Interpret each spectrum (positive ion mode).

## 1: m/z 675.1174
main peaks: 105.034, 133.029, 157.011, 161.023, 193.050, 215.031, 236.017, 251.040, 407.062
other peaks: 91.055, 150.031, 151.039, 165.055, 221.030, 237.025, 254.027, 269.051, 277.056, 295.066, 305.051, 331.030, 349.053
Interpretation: Ion C28H28NaO18+, likely [2M+Na]+ of C14H14O9; structure open. Another ion of the same compound would help confirm this. Eluted at 494 s.
Annotated peaks: 407.062 = C18H15O11+ | 349.053 = C14H14NaO9+ | 331.030 = C12H11O11+ | 305.051 = C11H13O10+ | 295.066 = C10H15O10+ | 277.056 = C10H13O9+ | 269.051 = C8H13O10+ | 251.040 = C8H11O9+ | 237.025 = C7H9O9+ | 236.017 = C7H8O9+• | 221.030 = C7H9O8+ | 215.031 = C10H8NaO4+ | 193.050 = C10H9O4+ | 165.055 = C9H9O3+ | 161.023 = C9H5O3+ | 157.011 = C4H6NaO5+ | 151.039 = C8H7O3+ | 133.029 = C8H5O2+ | 105.034 = C7H5O+ | 91.055 = C7H7+

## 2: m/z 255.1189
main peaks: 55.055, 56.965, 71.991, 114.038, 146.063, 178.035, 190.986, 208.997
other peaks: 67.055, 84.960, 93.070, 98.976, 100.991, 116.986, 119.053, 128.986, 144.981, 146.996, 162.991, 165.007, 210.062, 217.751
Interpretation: Losses from the precursor: C2H7N to 210.062. Fragments with one fitting formula: 93.070 C7H9+, 67.055 C5H7+, 55.055 C4H7+. Eluted at 500 s.

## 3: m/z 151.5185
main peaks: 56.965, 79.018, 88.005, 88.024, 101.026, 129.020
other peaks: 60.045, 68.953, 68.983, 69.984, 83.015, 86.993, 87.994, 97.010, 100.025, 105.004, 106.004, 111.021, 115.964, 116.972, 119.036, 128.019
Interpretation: Unknown. Eluted at 519 s.

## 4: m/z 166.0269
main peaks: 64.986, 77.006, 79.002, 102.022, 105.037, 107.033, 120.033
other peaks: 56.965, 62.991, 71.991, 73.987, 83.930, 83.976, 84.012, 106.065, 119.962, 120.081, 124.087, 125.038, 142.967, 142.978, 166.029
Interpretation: No annotation. Eluted at 520 s.

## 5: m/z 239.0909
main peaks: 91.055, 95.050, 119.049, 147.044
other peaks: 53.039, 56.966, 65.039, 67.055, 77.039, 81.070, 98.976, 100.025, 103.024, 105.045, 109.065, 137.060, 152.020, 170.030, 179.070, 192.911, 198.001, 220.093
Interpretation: Ion C12H15O5+, likely [M+H]+ of C12H14O5; structure open. Eluted at 524 s.
Annotated peaks: 179.070 = C10H11O3+ (loss of C2H4O2) | 147.044 = C9H7O2+ (loss of C3H8O3) | 137.060 = C8H9O2+ | 119.049 = C8H7O+ | 109.065 = C7H9O+ | 95.050 = C6H7O+ | 91.055 = C7H7+ | 81.070 = C6H9+ | 77.039 = C6H5+ | 53.039 = C4H5+

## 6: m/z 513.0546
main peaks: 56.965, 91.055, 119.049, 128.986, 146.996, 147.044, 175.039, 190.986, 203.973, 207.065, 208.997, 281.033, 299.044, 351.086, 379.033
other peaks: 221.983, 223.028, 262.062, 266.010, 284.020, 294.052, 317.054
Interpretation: Probably not a sample metabolite as such: calcium adduct ion, CaC18H18N4O10Na+. Eluted at 540 s.

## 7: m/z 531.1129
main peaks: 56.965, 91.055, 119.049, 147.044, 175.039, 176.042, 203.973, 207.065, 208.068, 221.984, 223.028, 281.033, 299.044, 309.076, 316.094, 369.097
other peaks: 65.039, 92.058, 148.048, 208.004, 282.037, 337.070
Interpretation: Tentative composition C25H23O13+. Eluted at 545 s.
Annotated peaks: 369.097 = C20H17O7+ | 316.094 = C17H16O6+• | 309.076 = C18H13O5+ | 207.065 = C11H11O4+ | 175.039 = C10H7O3+ | 147.044 = C9H7O2+ | 119.049 = C8H7O+ | 91.055 = C7H7+ | 65.039 = C5H5+

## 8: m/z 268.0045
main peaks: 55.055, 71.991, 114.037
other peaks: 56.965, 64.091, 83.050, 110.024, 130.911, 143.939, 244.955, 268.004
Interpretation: Fragments with one fitting formula: 110.024 C5H4NO2+, 55.055 C4H7+. Eluted at 566 s.

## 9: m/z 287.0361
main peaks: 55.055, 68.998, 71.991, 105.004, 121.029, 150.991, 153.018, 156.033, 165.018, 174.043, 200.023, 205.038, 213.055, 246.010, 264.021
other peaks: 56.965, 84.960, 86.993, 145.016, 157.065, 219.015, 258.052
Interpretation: Tentative formulas, best first: C10H12ClN4O2S+ (64% of fragment height). The first would be C10H11ClN4O2S as [M+H]+. If C10H12ClN4O2S+: fragment formulas: 246.010 C8H9ClN3O2S+, 213.055 C8H10ClN4O+, 200.023 C7H7ClN3O2+, 174.043 C6H9ClN3O+, 156.033 C6H7ClN3+, 145.016 C5H6ClN2O+, 71.991 C2H2NS+, 68.998 C3HO2+, 55.055 C4H7+. Eluted at 567 s.

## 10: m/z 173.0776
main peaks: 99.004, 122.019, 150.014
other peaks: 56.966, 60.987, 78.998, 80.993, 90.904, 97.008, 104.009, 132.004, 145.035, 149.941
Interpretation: Tentative composition C6H14NaO4+. The call may need more than this one scan. Some main peaks are unassigned, so the spectrum may be mixed. Eluted at 592 s.

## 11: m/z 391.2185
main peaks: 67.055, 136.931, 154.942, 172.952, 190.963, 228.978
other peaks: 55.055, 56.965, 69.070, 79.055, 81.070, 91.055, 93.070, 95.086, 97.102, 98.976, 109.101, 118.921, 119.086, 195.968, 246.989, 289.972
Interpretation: Fragments with one fitting formula: 119.086 C9H11+, 109.101 C8H13+, 97.102 C7H13+, 95.086 C7H11+, 93.070 C7H9+, 91.055 C7H7+, 81.070 C6H9+, 79.055 C6H7+, 69.070 C5H9+, 67.055 C5H7+, 55.055 C4H7+. Commonly read as 91.055 (benzyl or tropylium), though other structures fit. Eluted at 693 s.

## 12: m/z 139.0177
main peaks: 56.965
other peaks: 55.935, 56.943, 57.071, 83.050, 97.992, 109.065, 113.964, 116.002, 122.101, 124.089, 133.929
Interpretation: No annotation. Eluted at 714 s.

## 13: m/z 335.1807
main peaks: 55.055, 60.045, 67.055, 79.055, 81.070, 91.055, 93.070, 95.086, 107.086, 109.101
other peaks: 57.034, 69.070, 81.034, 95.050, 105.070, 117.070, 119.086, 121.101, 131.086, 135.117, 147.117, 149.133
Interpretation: Tentative composition C17H28NaO5+. Eluted at 761 s.
Annotated peaks: 149.133 = C11H17+ | 147.117 = C11H15+ | 135.117 = C10H15+ | 131.086 = C10H11+ | 121.101 = C9H13+ | 119.086 = C9H11+ | 117.070 = C9H9+ | 109.101 = C8H13+ | 107.086 = C8H11+ | 105.070 = C8H9+ | 95.086 = C7H11+ | 95.050 = C6H7O+ | 93.070 = C7H9+ | 91.055 = C7H7+ | 81.070 = C6H9+ | 81.034 = C5H5O+ | 79.055 = C6H7+ | 69.070 = C5H9+ | 67.055 = C5H7+ | 57.034 = C3H5O+ | 55.055 = C4H7+

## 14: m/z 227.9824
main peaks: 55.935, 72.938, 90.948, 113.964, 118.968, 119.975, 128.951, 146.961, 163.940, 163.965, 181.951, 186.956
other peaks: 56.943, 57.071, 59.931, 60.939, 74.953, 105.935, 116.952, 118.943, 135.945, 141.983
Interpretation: Reads as inorganic or metal-containing ion. Eluted at 867 s.

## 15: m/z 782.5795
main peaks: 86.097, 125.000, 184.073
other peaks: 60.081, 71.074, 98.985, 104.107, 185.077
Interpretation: Fragments with one fitting formula: 86.097 C5H12N+, 60.081 C3H10N+. Eluted at 906 s.

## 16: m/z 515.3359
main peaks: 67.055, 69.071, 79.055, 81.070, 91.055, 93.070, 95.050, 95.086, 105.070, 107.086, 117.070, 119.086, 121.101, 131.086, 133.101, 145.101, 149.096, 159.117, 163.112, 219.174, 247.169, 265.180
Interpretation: Tentative composition C31H47O6+. Eluted at 906 s.
Annotated peaks: 265.180 = C16H25O3+ | 247.169 = C16H23O2+ | 219.174 = C15H23O+ | 163.112 = C11H15O+ | 159.117 = C12H15+ | 149.096 = C10H13O+ | 145.101 = C11H13+ | 133.101 = C10H13+ | 131.086 = C10H11+ | 121.101 = C9H13+ | 119.086 = C9H11+ | 117.070 = C9H9+ | 107.086 = C8H11+ | 105.070 = C8H9+ | 95.086 = C7H11+ | 95.050 = C6H7O+ | 93.070 = C7H9+ | 91.055 = C7H7+ | 81.070 = C6H9+ | 79.055 = C6H7+ | 69.071 = C5H9+ | 67.055 = C5H7+

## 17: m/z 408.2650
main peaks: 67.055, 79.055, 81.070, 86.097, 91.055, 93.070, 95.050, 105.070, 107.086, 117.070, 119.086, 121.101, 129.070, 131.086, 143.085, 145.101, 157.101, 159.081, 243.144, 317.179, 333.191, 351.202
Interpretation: Fragments with one fitting formula: 157.101 C12H13+, 145.101 C11H13+, 143.085 C11H11+, 131.086 C10H11+, 129.070 C10H9+, 121.101 C9H13+, 119.086 C9H11+, 117.070 C9H9+, 107.086 C8H11+, 105.070 C8H9+, 95.050 C6H7O+, 93.070 C7H9+, 91.055 C7H7+, 86.097 C5H12N+, 81.070 C6H9+, 79.055 C6H7+, 67.055 C5H7+. Commonly read as 91.055 (benzyl or tropylium), 86.097 (leucine or isoleucine immonium), though other structures fit. Eluted at 925 s.

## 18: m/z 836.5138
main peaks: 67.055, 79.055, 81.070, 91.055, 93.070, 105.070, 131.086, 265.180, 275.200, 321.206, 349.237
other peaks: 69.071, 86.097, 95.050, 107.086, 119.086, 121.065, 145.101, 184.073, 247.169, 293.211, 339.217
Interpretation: Tentative composition C45H74NO13+. Eluted at 960 s.
Annotated peaks: 349.237 = C21H33O4+ | 339.217 = C19H31O5+ | 321.206 = C19H29O4+ | 293.211 = C18H29O3+ | 275.200 = C18H27O2+ | 265.180 = C16H25O3+ | 247.169 = C16H23O2+ | 184.073 = C9H12O4+• | 145.101 = C11H13+ | 131.086 = C10H11+ | 121.065 = C8H9O+ | 119.086 = C9H11+ | 107.086 = C8H11+ | 105.070 = C8H9+ | 95.050 = C6H7O+ | 93.070 = C7H9+ | 91.055 = C7H7+ | 81.070 = C6H9+ | 79.055 = C6H7+ | 69.071 = C5H9+ | 67.055 = C5H7+

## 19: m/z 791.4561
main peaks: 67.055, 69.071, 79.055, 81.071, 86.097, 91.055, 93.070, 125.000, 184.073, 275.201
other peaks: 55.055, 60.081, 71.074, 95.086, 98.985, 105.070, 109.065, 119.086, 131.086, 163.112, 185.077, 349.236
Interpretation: Fragments with one fitting formula: 131.086 C10H11+, 119.086 C9H11+, 109.065 C7H9O+, 105.070 C8H9+, 95.086 C7H11+, 93.070 C7H9+, 91.055 C7H7+, 86.097 C5H12N+, 81.071 C6H9+, 79.055 C6H7+, 69.071 C5H9+, 67.055 C5H7+, 60.081 C3H10N+, 55.055 C4H7+. Commonly read as 91.055 (benzyl or tropylium), though other structures fit. Eluted at 961 s.

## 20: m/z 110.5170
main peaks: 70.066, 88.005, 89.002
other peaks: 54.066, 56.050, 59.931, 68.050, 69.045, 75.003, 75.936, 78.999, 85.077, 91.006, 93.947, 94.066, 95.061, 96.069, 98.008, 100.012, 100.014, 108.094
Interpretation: Unknown. Eluted at 972 s.

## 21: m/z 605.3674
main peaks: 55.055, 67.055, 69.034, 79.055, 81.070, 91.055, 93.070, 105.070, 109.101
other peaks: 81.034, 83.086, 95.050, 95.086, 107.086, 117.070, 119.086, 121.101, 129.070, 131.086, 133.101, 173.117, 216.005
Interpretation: Tentative formulas, best first: C34H53O9+ (96% of fragment height). If C34H53O9+: assigned ions: 173.117 C9H17O3+, 133.101 C10H13+, 131.086 C10H11+, 129.070 C10H9+, 121.101 C9H13+, 119.086 C9H11+, 117.070 C9H9+, 109.101 C8H13+, 107.086 C8H11+, 105.070 C8H9+, 95.086 C7H11+, 95.050 C6H7O+, 93.070 C7H9+, 91.055 C7H7+, 83.086 C6H11+, 81.070 C6H9+, 81.034 C5H5O+, 79.055 C6H7+, 69.034 C4H5O+, 67.055 C5H7+, 55.055 C4H7+. Eluted at 992 s.

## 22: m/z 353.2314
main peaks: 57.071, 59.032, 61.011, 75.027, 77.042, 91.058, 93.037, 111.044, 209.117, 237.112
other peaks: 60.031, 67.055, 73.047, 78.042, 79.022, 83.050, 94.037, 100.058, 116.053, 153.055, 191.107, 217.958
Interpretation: Fragments with one fitting formula: 111.044 C6H7O2+, 83.050 C5H7O+, 67.055 C5H7+, 57.071 C4H9+. Eluted at 994 s.

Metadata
Sample origin: Arabidopsis thaliana
Instrument: Q Exactive
This injection: setting: far-red enriched light; time: 3 h after wounding; genotype: wild type (Col); method: C18 reverse phase, positive ESI, Q Exactive; material: leaves; extract: methanol-water (1:1); treatment: wounding
Study: Athaliana WT mutant 0-6h positive mode
